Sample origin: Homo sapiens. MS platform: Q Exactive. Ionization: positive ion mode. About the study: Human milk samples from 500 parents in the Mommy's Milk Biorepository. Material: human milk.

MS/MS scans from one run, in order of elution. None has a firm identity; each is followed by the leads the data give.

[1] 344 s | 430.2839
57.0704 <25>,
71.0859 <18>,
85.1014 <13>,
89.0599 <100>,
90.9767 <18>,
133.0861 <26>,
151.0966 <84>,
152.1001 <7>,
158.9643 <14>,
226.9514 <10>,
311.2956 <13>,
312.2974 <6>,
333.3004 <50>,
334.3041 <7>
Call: Assigned ions: 151.0966 C6H15O4+, 89.0599 C4H9O2+. [M+NH4]+ of C19H40O7S; probably 2-[2-(2-tridecoxyethoxy)ethoxy]ethyl hydrogen sulfate, CCCCCCCCCCCCCOCCOCCOCCOS(=O)(=O)O or a near isomer. Class: Organic sulfuric acids and derivatives. Estimated probability 0.70.
Ranked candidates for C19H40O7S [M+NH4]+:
  2-[2-(2-tridecoxyethoxy)ethoxy]ethyl hydrogen sulfate, CCCCCCCCCCCCCOCCOCCOCCOS(=O)(=O)O: 70%
  not listed: 30%

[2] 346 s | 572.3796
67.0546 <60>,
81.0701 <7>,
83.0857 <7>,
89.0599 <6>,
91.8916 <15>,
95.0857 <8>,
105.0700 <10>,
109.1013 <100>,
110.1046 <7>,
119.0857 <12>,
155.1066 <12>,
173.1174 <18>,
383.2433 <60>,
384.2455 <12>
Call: Fragments: 383.2433 C21H35O6+, 173.1174 C9H17O3+, 155.1066 C9H15O2+, 119.0857 C9H11+, 109.1013 C8H13+, 67.0546 C5H7+. Ion formula probably C30H54NO9+.

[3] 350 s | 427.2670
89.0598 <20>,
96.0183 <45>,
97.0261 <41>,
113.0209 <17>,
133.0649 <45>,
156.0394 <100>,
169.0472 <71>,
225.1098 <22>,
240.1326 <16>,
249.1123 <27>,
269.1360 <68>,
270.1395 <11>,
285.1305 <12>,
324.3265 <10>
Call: Assigned ions: 269.1360 C12H22NaO5+, 169.0472 C6H10NaO4+. Ion formula probably C21H40NaO7+. Estimated probability 0.72.

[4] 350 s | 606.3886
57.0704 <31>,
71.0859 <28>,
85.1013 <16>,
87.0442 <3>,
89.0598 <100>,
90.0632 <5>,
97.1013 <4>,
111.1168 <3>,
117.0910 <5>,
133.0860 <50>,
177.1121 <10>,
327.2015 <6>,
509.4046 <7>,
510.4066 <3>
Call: Assigned ions: 177.1121 C8H17O4+, 133.0860 C6H13O3+, 89.0598 C4H9O2+, 85.1013 C6H13+, 71.0859 C5H11+, 57.0704 C4H9+. [M+NH4]+ of C27H56O11S; a weak lead is CCCCCCCCCCCCCOCCOCCOCCOCCOCCOCCOCCOS(=O)(=O)O or something close to it. Class: Organic sulfuric acids and derivatives. Estimated probability 0.64.
Ranked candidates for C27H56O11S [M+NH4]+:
  CCCCCCCCCCCCCOCCOCCOCCOCCOCCOCCOCCOS(=O)(=O)O: 64%
  not listed: 36%

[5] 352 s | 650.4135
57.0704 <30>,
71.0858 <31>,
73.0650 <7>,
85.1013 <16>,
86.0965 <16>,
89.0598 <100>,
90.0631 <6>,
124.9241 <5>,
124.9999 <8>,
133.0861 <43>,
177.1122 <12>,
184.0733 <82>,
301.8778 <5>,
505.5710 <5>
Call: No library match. No formula scored well. By mass alone: 133.0861 C6H13O3+, 89.0598 C4H9O2+, 71.0858 C5H11+.

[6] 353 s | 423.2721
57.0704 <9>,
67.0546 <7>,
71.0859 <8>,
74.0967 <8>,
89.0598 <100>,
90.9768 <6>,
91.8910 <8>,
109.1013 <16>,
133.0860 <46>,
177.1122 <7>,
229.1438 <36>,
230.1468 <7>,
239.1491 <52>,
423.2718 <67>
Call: Peaks explained: 239.1491 C10H23O6+, 229.1438 C12H21O4+, 109.1013 C8H13+. Ion formula probably C22H40NaO6+.

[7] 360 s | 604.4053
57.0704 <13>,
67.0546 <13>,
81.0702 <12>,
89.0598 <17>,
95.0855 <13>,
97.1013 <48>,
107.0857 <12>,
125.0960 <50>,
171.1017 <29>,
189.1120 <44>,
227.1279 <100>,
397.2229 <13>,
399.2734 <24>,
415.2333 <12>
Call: Fragments: 399.2734 C22H39O6+, 227.1279 C12H19O4+, 189.1120 C9H17O4+, 171.1017 C9H15O3+, 125.0960 C8H13O+, 97.1013 C7H13+. Ion formula probably C31H58NO10+.

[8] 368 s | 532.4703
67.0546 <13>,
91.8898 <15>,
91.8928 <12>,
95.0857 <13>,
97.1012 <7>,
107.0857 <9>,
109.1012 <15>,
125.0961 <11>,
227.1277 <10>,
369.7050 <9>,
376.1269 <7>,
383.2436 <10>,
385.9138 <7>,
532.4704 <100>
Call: The ion is C32H63NNaO3+. Another ion of the same compound would help confirm this.

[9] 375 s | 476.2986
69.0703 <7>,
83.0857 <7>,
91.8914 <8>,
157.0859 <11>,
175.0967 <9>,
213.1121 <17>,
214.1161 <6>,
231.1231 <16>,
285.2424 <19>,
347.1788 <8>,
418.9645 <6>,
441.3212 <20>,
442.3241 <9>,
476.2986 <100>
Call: Fragments: 285.2424 C17H33O3+, 231.1231 C11H19O5+, 213.1121 C11H17O4+, 157.0859 C8H13O3+. Ion formula probably C25H43NNaO6+.

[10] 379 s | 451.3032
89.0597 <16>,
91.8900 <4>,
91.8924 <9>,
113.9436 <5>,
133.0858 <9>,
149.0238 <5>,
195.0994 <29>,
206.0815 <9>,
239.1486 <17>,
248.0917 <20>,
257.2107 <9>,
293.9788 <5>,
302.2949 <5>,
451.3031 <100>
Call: Fragment formulas: 239.1486 C10H23O6+, 195.0994 C9H16NaO3+. Ion formula probably C24H44NaO6+. Estimated probability 0.76.
Ranked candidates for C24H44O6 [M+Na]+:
  Sorbitan monooleate, CCCCCCCCC=CCCCCCCCC(=O)OCC(O)C1OCC(O)C1O: 12%
  Triheptanoin, CCCCCCC(=O)OCC(COC(=O)CCCCCC)OC(=O)CCCCCC: 5%
  not listed: 83%

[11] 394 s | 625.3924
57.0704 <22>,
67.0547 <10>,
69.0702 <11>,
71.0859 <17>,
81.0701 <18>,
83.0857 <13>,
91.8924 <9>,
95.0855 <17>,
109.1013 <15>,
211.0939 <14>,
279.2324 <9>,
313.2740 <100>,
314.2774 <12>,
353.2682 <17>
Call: Ion formula probably C32H58NaO10+.

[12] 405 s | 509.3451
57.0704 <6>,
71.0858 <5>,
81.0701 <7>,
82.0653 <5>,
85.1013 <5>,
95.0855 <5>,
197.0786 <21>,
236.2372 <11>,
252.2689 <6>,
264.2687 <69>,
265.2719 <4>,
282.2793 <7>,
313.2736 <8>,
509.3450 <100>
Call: Ion formula probably C27H50NaO7+. This scan alone may not settle the call.

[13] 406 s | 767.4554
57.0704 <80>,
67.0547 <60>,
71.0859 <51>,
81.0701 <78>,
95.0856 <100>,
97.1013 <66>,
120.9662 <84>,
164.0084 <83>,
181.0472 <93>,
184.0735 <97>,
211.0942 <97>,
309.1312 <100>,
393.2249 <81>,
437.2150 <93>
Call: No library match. No formula scored well. By mass alone: 95.0856 C7H11+, 81.0701 C6H9+, 57.0704 C4H9+.

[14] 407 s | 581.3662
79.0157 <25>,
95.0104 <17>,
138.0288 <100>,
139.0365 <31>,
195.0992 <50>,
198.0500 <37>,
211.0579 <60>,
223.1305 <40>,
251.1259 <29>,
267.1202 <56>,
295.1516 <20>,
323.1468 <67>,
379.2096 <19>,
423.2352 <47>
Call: Likely formula C30H54O9 ([M+Na]+, ion C30H54NaO9+). Another ion of the same compound would help confirm this. Estimated probability 0.72.

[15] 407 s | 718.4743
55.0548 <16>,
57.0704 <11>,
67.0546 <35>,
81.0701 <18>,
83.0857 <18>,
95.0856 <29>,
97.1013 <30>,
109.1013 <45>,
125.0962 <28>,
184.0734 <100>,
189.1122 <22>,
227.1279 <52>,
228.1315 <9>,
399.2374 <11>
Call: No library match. No formula scored well. By mass alone: 109.1013 C8H13+, 97.1013 C7H13+, 67.0546 C5H7+.
